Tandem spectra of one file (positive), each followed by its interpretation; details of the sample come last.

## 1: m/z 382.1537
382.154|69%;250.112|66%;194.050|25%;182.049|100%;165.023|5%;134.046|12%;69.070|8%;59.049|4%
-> Likely CSc1nc(NCC=C(C)C)c2ncn(C3OC(CO)C(O)C3O)c2n1 (C16H23N5O4S, [M+H]+). Class: Purine nucleosides. Estimated probability 0.78. RT 328 s.
Fragment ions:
59.049 C3H7O+
69.070 C5H9+ (*CC=C(C)C)
134.046 C5H4N5+
165.023 C6H5N4S+
182.049 C6H8N5S+
194.050 C7H8N5S+
250.112 C11H16N5S+ (*n1cnc2c(NCC=C(C)C)nc(SC)nc21)
382.154 precursor
Candidates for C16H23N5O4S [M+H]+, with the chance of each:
0.78 CSc1nc(NCC=C(C)C)c2ncn(C3OC(CO)C(O)C3O)c2n1
0.22 none of these

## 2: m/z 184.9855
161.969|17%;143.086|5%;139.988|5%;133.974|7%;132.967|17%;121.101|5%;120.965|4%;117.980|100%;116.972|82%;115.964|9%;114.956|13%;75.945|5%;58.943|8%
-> Likely inorganic or metal-containing ion. Estimated probability 0.80. RT 323 s.

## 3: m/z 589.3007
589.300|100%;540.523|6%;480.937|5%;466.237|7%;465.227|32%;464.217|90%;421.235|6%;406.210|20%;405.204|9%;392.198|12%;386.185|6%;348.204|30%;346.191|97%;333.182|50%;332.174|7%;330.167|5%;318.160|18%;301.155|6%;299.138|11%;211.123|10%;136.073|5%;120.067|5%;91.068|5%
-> Likely formula C33H40N4O6 ([M+H]+, ion C33H41N4O6+). Class: Tetrapyrroles and derivatives. Estimated probability 0.85. RT 323 s.
Fragment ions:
211.123 C14H15N2+
299.138 C17H19N2O3+
301.155 C17H21N2O3+
318.160 C20H20N3O+
332.174 C21H22N3O+
333.182 C21H23N3O+•
346.191 C22H24N3O+
348.204 C19H28N2O4+•
386.185 C24H24N3O2+
405.204 C26H29O4+
406.210 C21H30N2O6+•
464.217 C26H30N3O5+
465.227 C28H33O6+
466.237 C31H32NO3+
589.300 precursor
Candidates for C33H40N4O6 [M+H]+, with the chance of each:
0.10 CC=C1C(=CC2=NC(=Cc3[nH]c(CC4NC(=O)C(CC)=C4C)c(C)c3CCC(=O)O)C(CCC(=O)O)=C2C)NC(=O)C1C (in silico)
0.90 none of these

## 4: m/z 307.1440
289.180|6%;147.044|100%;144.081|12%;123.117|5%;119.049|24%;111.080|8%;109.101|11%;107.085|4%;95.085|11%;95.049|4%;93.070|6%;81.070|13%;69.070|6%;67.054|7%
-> [M+H]+ of C19H18N2O2; best candidate, uncertain: O=C(C=Cc1ccc(O)cc1)NCCc1c[nH]c2ccccc12. Estimated probability 0.51. RT 322 s.
Fragment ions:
67.054 C5H7+
69.070 C5H9+
81.070 C6H9+
93.070 C7H9+
95.049 C6H7O+
95.085 C7H11+
107.085 C8H11+
109.101 C8H13+
111.080 C7H11O+
119.049 C8H7O+
144.081 C10H10N+
147.044 C9H7O2+
Candidates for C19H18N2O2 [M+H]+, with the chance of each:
0.51 O=C(C=Cc1ccc(O)cc1)NCCc1c[nH]c2ccccc12
0.06 O=C(C=Cc1ccc(O)cc1)NCCc1cc2ccccc2[nH]1
0.43 none of these

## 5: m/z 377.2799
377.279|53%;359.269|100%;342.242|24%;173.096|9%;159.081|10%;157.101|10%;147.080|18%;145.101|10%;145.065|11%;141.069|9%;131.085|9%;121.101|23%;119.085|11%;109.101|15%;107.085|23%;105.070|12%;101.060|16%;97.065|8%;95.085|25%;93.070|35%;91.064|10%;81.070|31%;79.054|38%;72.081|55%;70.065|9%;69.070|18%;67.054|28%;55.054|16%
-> Best ion formula, uncertain: C22H37N2O3+. A better scan would help confirm this. Estimated probability 0.81. RT 321 s.
Fragment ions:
55.054 C4H7+
67.054 C5H7+
69.070 C5H9+
70.065 C4H8N+
72.081 C4H10N+
79.054 C6H7+
81.070 C6H9+
93.070 C7H9+
95.085 C7H11+
97.065 C6H9O+
101.060 C5H9O2+
105.070 C8H9+
107.085 C8H11+
109.101 C8H13+
119.085 C9H11+
121.101 C9H13+
131.085 C10H11+
141.069 C11H9+
145.065 C10H9O+
145.101 C11H13+
147.080 C10H11O+
157.101 C12H13+
159.081 C11H11O+
173.096 C12H13O+
342.242 C22H32NO2+ loss of H2O + NH3
359.269 C22H35N2O2+ loss of H2O
377.279 precursor

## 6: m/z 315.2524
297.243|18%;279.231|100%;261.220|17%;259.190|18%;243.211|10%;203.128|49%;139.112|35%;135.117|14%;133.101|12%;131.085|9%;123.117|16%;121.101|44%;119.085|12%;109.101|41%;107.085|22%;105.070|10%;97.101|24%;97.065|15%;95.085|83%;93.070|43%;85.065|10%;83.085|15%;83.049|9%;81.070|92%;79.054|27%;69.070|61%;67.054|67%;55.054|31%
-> A weak lead: FA 18:1;O2, C18H34O4, [M+H]+. Estimated probability 0.55. RT 326 s.
Fragment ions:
55.054 C4H7+
67.054 C5H7+
69.070 C5H9+
79.054 C6H7+
81.070 C6H9+
83.049 C5H7O+
83.085 C6H11+
85.065 C5H9O+
93.070 C7H9+
95.085 C7H11+
97.065 C6H9O+
97.101 C7H13+
105.070 C8H9+
107.085 C8H11+
109.101 C8H13+
119.085 C9H11+
121.101 C9H13+
123.117 C9H15+
131.085 C10H11+
133.101 C10H13+
135.117 C10H15+
139.112 C9H15O+
203.128 C10H19O4+
243.211 C18H27+ loss of H8O4
259.190 C14H27O4+ loss of C4H8
261.220 C18H29O+ loss of 3 H2O
279.231 C18H31O2+ loss of 2 H2O
297.243 C18H33O3+ loss of H2O

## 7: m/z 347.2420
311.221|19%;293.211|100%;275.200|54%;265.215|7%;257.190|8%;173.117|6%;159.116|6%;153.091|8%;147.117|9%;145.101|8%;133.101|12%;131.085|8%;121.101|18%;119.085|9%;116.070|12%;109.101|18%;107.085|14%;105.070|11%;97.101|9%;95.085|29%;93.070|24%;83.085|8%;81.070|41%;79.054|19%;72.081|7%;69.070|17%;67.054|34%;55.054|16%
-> Likely formula C18H34O6 ([M+H]+, ion C18H35O6+). Estimated probability 0.98. RT 320 s.
Fragment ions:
55.054 C4H7+
67.054 C5H7+
69.070 C5H9+
79.054 C6H7+
81.070 C6H9+
83.085 C6H11+
93.070 C7H9+
95.085 C7H11+
97.101 C7H13+
105.070 C8H9+
107.085 C8H11+
109.101 C8H13+
119.085 C9H11+
121.101 C9H13+
131.085 C10H11+
133.101 C10H13+
145.101 C11H13+
147.117 C11H15+
153.091 C9H13O2+
159.116 C12H15+
173.117 C9H17O3+
257.190 C18H25O+ loss of H10O5
265.215 C17H29O2+ loss of CH6O4
275.200 C18H27O2+ loss of H8O4
293.211 C18H29O3+ loss of 3 H2O
311.221 C18H31O4+ loss of 2 H2O
Candidates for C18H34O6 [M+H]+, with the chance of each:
0.30 Phloionic acid, O=C(O)CCCCCCCC(O)C(O)CCCCCCCC(=O)O
0.70 none of these

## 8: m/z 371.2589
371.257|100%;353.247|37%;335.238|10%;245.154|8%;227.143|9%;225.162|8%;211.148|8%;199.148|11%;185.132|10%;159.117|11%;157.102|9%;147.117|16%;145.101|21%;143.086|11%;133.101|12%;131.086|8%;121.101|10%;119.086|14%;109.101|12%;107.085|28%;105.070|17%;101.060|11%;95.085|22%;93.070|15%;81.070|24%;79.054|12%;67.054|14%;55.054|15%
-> Likely formula C24H38O5 ([M+H-2H2O]+, ion C24H35O3+). Estimated probability 0.86. RT 317 s.
Fragment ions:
55.054 C4H7+
67.054 C5H7+
79.054 C6H7+
81.070 C6H9+
93.070 C7H9+
95.085 C7H11+
101.060 C5H9O2+
105.070 C8H9+
107.085 C8H11+
109.101 C8H13+
119.086 C9H11+
121.101 C9H13+
131.086 C10H11+
133.101 C10H13+
143.086 C11H11+
145.101 C11H13+
147.117 C11H15+
157.102 C12H13+
159.117 C12H15+
185.132 C14H17+
199.148 C15H19+
211.148 C16H19+
227.143 C16H19O+
245.154 C16H21O2+
353.247 C24H33O2+ loss of H2O
371.257 precursor
Candidates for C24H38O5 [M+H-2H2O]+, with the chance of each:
0.10 CC(CCC(=O)O)C1CCC2C3=C(CC(O)C21C)C1(C)CCC(O)CC1CC3O
0.90 none of these

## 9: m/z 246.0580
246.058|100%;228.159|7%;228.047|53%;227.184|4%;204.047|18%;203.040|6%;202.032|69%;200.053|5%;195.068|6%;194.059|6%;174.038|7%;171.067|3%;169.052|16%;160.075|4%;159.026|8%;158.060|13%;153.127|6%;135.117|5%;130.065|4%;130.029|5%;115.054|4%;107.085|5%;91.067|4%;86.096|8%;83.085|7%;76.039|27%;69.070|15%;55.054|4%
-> Likely formula C13H11NO2S ([M+H]+, ion C13H12NO2S+). Estimated probability 0.81. RT 326 s.
Fragment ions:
55.054 C4H7+
76.039 C2H6NO2+
115.054 C9H7+
130.065 C9H8N+
158.060 C10H8NO+ loss of C3H4OS
159.026 C10H7S+ loss of C3H5NO2
160.075 C10H10NO+ loss of C3H2OS
169.052 C11H7NO+•
174.038 C10H8NS+ loss of C3H4O2
194.059 C13H8NO+ loss of H4OS
200.053 C12H10NS+ loss of CH2O2
202.032 C11H8NOS+ loss of C2H4O
204.047 C11H10NOS+ loss of C2H2O
228.047 C13H10NOS+ loss of H2O
246.058 precursor

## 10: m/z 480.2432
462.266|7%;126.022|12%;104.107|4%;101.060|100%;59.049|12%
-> Best ion formula, uncertain: C21H38NO11+. This ion alone may not settle the call. Estimated probability 0.61. RT 334 s.
Fragment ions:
59.049 C3H7O+
101.060 C5H9O2+
104.107 C5H14NO+

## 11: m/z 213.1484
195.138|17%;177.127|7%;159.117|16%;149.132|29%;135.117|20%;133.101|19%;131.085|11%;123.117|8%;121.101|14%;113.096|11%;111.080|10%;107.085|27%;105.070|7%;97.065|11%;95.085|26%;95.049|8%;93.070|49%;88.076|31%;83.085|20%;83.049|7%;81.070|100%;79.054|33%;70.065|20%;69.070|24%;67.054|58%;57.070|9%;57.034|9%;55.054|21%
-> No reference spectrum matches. No formula scored well. Mass differences fit H2O to 195.138, 3 H2O to 159.117, CH2O2 + H2O to 149.132. By mass alone: 149.132 C11H17+, 135.117 C10H15+, 123.117 C9H15+, 121.101 C9H13+, 113.096 C7H13O+, 111.080 C7H11O+, 107.085 C8H11+, 97.065 C6H9O+, 95.085 C7H11+, 95.049 C6H7O+, 93.070 C7H9+, 83.085 C6H11+, 83.049 C5H7O+, 81.070 C6H9+, 79.054 C6H7+, 69.070 C5H9+, 67.054 C5H7+, 57.070 C4H9+, 57.034 C3H5O+, 55.054 C4H7+. RT 335 s.

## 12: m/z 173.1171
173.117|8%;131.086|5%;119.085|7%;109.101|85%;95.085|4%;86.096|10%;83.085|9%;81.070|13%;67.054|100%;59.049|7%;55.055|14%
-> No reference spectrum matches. No formula scored well. Mass differences fit CH2O2 + H2O to 109.101. By mass alone: 109.101 C8H13+, 83.085 C6H11+, 81.070 C6H9+, 67.054 C5H7+, 59.049 C3H7O+, 55.055 C4H7+. RT 336 s.

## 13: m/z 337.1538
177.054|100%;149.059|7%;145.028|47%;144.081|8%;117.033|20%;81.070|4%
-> Likely COc1cc(C=CC(=O)NCCc2c[nH]c3ccccc23)ccc1O (C20H20N2O3, [M+H]+). Estimated probability 0.77. RT 327 s.
Fragment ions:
81.070 C6H9+
117.033 C8H5O+
144.081 C10H10N+ (*CCc1c[nH]c2ccccc12)
145.028 C9H5O2+
149.059 C9H9O2+ (*C=Cc1ccc(O)c(OC)c1)
177.054 C10H9O3+ feruloyl acylium
Candidates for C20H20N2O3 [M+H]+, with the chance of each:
0.77 COc1cc(C=CC(=O)NCCc2c[nH]c3ccccc23)ccc1O
0.23 none of these

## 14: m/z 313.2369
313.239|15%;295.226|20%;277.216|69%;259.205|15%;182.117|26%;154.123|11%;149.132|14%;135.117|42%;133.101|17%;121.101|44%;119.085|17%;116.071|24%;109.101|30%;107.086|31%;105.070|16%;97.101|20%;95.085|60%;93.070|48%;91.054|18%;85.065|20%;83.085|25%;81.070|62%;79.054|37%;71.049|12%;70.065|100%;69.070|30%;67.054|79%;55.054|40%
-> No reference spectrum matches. No formula scored well. Mass differences fit H2O to 295.226, 2 H2O to 277.216, 3 H2O to 259.205. By mass alone: 149.132 C11H17+, 135.117 C10H15+, 121.101 C9H13+, 109.101 C8H13+, 107.086 C8H11+, 105.070 C8H9+, 97.101 C7H13+, 95.085 C7H11+, 93.070 C7H9+, 91.054 C7H7+, 85.065 C5H9O+, 83.085 C6H11+, 81.070 C6H9+, 79.054 C6H7+, 71.049 C4H7O+, 70.065 C4H8N+, 69.070 C5H9+, 67.054 C5H7+, 55.054 C4H7+. RT 318 s.

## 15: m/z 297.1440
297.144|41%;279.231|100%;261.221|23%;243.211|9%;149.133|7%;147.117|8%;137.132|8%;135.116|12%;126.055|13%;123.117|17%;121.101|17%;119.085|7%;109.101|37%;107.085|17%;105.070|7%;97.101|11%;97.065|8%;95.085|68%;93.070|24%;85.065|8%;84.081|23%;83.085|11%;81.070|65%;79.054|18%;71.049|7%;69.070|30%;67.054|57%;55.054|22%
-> Likely formula C14H20N2O5 ([M+H]+, ion C14H21N2O5+). Class: Carboxylic acids and derivatives. A better scan would help confirm this. Estimated probability 0.89. RT 329 s.
Fragment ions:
55.054 C4H7+
67.054 C5H7+
69.070 C5H9+
71.049 C4H7O+
79.054 C6H7+
81.070 C6H9+
83.085 C6H11+
84.081 C5H10N+
85.065 C5H9O+
93.070 C7H9+
95.085 C7H11+
97.065 C6H9O+
97.101 C7H13+
105.070 C8H9+
107.085 C8H11+
109.101 C8H13+
119.085 C9H11+
121.101 C9H13+
123.117 C9H15+
126.055 C6H8NO2+
135.116 C10H15+
137.132 C10H17+
147.117 C11H15+
149.133 C11H17+
297.144 precursor
Candidates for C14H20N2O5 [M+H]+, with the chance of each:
0.09 CC(=O)NC(CCCCn1cc(O)c(=O)cc1C)C(=O)O (in silico)
0.06 CC(=O)NC(CCCCn1ccc(=O)c(O)c1C)C(=O)O (in silico)
0.85 none of these

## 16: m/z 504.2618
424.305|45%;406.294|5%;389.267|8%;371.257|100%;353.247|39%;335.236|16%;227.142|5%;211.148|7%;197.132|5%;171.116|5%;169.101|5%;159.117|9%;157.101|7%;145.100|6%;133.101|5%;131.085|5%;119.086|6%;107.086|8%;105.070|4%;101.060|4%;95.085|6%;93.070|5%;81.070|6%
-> The ion is C24H42NO8S+. RT 326 s.

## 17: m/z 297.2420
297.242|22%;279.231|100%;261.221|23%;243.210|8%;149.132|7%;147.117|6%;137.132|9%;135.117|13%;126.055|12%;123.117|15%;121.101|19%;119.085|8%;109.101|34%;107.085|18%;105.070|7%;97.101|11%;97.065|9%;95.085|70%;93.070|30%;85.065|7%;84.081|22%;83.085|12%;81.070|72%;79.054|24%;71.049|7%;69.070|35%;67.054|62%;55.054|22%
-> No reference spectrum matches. No formula scored well. Mass differences fit H2O to 279.231, 2 H2O to 261.221. By mass alone: 149.132 C11H17+, 137.132 C10H17+, 135.117 C10H15+, 123.117 C9H15+, 121.101 C9H13+, 109.101 C8H13+, 107.085 C8H11+, 97.101 C7H13+, 97.065 C6H9O+, 95.085 C7H11+, 93.070 C7H9+, 85.065 C5H9O+, 84.081 C5H10N+, 83.085 C6H11+, 81.070 C6H9+, 79.054 C6H7+, 71.049 C4H7O+, 69.070 C5H9+, 67.054 C5H7+, 55.054 C4H7+. RT 326 s.

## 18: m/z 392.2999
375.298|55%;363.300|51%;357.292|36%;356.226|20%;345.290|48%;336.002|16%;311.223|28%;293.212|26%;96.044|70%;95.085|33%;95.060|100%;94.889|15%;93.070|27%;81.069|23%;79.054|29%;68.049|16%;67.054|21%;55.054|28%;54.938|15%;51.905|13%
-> Best ion formula, uncertain: C20H42NO6+. This ion alone may not settle the call. RT 320 s.

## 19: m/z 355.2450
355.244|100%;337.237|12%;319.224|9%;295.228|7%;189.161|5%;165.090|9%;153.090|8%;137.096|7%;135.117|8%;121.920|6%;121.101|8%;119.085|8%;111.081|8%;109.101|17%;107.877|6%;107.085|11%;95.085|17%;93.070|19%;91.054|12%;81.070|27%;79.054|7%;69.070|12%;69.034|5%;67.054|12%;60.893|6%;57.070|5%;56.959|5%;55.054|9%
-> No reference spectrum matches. Tentative formulas, best first: C18H36NaO5+ (82% of fragment height). Mass differences fit 2 H2O to 319.224. By mass alone: 135.117 C10H15+, 121.101 C9H13+, 111.081 C7H11O+, 109.101 C8H13+, 107.085 C8H11+, 95.085 C7H11+, 93.070 C7H9+, 91.054 C7H7+, 81.070 C6H9+, 79.054 C6H7+, 69.070 C5H9+, 69.034 C4H5O+, 67.054 C5H7+, 57.070 C4H9+, 55.054 C4H7+. RT 331 s.

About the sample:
Species: Mus musculus
Instrument: Q Exactive
Study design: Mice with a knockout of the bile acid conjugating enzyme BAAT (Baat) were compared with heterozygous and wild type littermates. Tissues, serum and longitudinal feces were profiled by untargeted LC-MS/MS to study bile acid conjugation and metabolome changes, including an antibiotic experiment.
Extract: 70% methanol
Material: feces
Genotype: wild type
Dataset: BAAT knockout mouse metabolome
Accession: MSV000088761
